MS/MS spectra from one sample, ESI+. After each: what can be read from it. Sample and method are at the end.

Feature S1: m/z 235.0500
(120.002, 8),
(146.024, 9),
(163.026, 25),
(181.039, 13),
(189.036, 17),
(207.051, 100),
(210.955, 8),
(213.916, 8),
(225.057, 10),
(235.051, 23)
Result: Reads as metal adduct ion. This scan alone may not settle the call. It comes off at 53 s.

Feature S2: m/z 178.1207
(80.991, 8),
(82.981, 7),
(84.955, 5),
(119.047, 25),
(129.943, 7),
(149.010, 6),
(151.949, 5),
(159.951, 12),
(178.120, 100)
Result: Losses from the precursor: C3H9N to 119.047. Ion formula probably C9H17NNaO+. This ion alone may not settle the call. It comes off at 113 s.

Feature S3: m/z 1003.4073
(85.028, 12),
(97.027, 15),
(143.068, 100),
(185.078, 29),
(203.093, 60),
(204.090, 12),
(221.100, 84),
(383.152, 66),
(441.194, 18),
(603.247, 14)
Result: By mass alone: 85.028 C4H5O2+. No formula scored well. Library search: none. It comes off at 128 s.

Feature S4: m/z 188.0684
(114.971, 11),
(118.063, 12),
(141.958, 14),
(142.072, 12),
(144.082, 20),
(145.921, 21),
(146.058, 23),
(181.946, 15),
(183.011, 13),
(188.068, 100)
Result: Losses from the precursor: C2H2O to 146.058. No formula scored well. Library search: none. It comes off at 130 s.

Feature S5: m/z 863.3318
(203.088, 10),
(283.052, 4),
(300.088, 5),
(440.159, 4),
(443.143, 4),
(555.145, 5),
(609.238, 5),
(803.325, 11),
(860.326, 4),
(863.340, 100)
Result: Ion formula probably C33H60NaO24+. This ion alone may not settle the call. It comes off at 134 s.

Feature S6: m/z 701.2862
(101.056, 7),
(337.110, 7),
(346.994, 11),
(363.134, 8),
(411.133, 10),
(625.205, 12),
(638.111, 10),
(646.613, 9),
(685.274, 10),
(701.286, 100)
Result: Ion formula probably C27H50NaO19+. This ion alone may not settle the call. It comes off at 138 s.

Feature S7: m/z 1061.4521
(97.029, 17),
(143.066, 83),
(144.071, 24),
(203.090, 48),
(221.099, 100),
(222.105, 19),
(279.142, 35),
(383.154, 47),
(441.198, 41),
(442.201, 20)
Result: By mass alone: 97.029 C5H5O2+. No formula scored well. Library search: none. It comes off at 139 s.

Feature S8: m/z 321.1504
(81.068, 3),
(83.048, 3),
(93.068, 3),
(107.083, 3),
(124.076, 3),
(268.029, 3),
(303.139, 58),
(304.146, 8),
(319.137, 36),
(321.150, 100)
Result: Losses from the precursor: H2O to 303.139. No formula scored well. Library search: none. It comes off at 142 s.

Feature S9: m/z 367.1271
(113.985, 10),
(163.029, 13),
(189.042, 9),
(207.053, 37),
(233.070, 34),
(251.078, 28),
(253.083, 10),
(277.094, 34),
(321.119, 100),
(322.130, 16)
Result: Ion formula probably C20H19N2O5+. This scan alone may not settle the call. It comes off at 145 s.

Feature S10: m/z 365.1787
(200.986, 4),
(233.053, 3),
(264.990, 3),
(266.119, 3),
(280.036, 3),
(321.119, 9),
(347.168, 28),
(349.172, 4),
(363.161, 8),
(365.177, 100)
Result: Losses from the precursor: H2O to 347.168. No formula scored well. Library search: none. It comes off at 147 s.

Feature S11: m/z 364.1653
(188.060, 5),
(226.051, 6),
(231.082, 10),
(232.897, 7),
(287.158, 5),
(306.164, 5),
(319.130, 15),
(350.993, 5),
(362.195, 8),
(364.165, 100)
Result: Ion formula probably C21H22N3O3+. It comes off at 152 s.

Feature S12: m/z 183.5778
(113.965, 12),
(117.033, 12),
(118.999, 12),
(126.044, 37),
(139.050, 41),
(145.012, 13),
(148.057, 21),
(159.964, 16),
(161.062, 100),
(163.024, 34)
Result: No formula scored well. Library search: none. It comes off at 153 s.

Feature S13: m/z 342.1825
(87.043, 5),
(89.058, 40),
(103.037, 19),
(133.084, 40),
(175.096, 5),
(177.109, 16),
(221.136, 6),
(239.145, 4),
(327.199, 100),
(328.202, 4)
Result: Likely magnesium adduct ion: MgC18H28N3S+. It comes off at 153 s.

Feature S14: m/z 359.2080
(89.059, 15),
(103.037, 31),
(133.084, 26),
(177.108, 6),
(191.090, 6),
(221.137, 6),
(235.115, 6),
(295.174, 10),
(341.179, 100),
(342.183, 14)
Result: Likely magnesium adduct ion: MgC17H35O4S+. It comes off at 154 s.

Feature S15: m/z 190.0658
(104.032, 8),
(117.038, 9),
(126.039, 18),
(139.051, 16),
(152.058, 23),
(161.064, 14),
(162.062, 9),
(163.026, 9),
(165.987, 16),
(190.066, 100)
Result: No formula scored well. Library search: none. It comes off at 155 s.

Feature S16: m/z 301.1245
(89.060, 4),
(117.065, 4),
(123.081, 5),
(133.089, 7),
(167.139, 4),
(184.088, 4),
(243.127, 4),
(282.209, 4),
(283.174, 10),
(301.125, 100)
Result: Ion formula probably C12H22NaO7+. This ion alone may not settle the call. It comes off at 158 s.

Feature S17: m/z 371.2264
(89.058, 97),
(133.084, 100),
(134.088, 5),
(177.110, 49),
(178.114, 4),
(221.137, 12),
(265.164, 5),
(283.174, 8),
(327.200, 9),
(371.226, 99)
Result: The ion is C16H35O9+. This scan alone may not settle the call. It comes off at 160 s.

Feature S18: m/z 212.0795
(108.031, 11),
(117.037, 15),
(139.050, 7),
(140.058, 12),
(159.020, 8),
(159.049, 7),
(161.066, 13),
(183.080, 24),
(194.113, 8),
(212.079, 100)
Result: By mass alone: 139.050 C6H7N2O2+. No formula scored well. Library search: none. It comes off at 162 s.

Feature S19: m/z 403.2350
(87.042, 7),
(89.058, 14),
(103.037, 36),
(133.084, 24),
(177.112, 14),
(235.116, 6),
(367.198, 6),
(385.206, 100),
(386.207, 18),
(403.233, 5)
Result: Likely magnesium adduct ion: MgC14H36N4O6Na+. It comes off at 162 s.

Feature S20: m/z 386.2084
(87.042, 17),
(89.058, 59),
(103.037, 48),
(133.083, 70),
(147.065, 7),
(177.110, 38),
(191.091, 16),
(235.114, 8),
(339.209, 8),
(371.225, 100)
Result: Likely magnesium adduct ion: MgC13H34N2O9+. It comes off at 163 s.

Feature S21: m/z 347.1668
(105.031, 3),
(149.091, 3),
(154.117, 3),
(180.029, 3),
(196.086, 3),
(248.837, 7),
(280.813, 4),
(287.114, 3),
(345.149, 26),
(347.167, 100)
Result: Ion formula probably C14H28NaO8+. This ion alone may not settle the call. It comes off at 171 s.

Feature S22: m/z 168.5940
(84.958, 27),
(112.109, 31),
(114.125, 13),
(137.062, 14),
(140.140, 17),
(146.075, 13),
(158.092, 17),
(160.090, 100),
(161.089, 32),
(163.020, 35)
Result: No formula scored well. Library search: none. It comes off at 171 s.

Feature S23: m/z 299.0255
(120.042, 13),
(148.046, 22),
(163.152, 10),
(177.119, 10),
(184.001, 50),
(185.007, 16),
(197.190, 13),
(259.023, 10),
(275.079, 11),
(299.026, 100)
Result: Ion formula probably C10H11N4O3S2+. This scan alone may not settle the call. It comes off at 175 s.

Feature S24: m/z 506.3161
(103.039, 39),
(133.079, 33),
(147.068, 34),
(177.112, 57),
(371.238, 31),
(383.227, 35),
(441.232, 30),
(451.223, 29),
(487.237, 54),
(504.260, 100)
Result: The ion is C21H48NO12+. This scan alone may not settle the call. Much of the strong signal is not assigned to this ion. It comes off at 177 s.

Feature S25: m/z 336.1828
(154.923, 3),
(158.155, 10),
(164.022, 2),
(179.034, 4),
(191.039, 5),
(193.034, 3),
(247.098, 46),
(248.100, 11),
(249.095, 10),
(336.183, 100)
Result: [M+H]+ of C18H26ClN3O; best candidate, uncertain: Hydroxychloroquine, CCN(CCO)CCCC(C)Nc1ccnc2cc(Cl)ccc12. Class: Quinolines and derivatives. This scan alone may not settle the call. It comes off at 178 s.
Ranked candidates for C18H26ClN3O [M+H]+: 0.57 Hydroxychloroquine, CCN(CCO)CCCC(C)Nc1ccnc2cc(Cl)ccc12; 0.43 none of these

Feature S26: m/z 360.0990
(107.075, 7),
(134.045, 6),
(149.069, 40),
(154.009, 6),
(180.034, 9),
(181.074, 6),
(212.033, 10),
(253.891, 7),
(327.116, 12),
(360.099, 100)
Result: Ion formula probably C17H18N3O4S+. This scan alone may not settle the call. It comes off at 179 s.

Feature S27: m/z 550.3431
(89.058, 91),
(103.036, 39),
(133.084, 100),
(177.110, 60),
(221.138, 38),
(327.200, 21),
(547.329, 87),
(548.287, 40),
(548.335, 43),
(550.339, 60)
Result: Ion formula probably C23H52NO13+. This scan alone may not settle the call. Much of the strong signal is not assigned to this ion. It comes off at 182 s.

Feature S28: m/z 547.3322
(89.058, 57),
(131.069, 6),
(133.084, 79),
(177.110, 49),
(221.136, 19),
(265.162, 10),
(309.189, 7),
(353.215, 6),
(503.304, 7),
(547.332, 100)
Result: Ion formula probably C24H51O13+. This scan alone may not settle the call. It comes off at 184 s.

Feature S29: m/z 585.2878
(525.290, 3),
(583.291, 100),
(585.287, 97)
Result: Ion formula probably C24H50KO13+. This ion alone may not settle the call. It comes off at 184 s.

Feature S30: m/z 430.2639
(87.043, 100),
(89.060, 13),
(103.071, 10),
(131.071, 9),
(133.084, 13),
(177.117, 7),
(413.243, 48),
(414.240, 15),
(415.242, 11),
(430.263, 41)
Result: Ion formula probably C18H40NO10+. This ion alone may not settle the call. It comes off at 185 s.

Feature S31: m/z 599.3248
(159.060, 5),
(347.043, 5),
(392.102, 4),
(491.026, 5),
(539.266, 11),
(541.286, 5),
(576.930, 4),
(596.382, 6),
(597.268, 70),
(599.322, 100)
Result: Ion formula probably C25H52NaO14+. This ion alone may not settle the call. It comes off at 187 s.

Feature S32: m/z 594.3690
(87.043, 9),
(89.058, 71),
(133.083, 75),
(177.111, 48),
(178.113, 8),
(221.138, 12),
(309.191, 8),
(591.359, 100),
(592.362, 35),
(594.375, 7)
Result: Ion formula probably C25H56NO14+. This scan alone may not settle the call. Much of the strong signal is not assigned to this ion. It comes off at 187 s.

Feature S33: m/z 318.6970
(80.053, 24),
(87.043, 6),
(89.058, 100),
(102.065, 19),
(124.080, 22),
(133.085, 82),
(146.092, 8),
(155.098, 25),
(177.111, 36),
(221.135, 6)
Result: By mass alone: 102.065 C3H8N3O+, 87.043 C4H7O2+. No formula scored well. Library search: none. It comes off at 192 s.

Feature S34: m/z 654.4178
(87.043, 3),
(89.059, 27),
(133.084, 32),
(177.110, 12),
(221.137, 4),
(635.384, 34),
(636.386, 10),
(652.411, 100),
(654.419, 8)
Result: Likely HO-PEG14-OH, OCCOCCOCCOCCOCCOCCOCCOCCOCCOCCOCCOCCOCCOCCO (C28H58O15, [M+NH4]+). The selected precursor is its M+2 isotope peak. It comes off at 192 s.

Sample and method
Organism or sample type: Homo sapiens
Instrument: maXis impact HD
Preparation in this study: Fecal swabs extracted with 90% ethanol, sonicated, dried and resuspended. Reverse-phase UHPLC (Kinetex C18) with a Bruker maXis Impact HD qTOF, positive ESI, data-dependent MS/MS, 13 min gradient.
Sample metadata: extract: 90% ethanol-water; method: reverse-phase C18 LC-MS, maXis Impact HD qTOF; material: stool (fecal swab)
Study: American Gut Phase 1 - Metabolomics
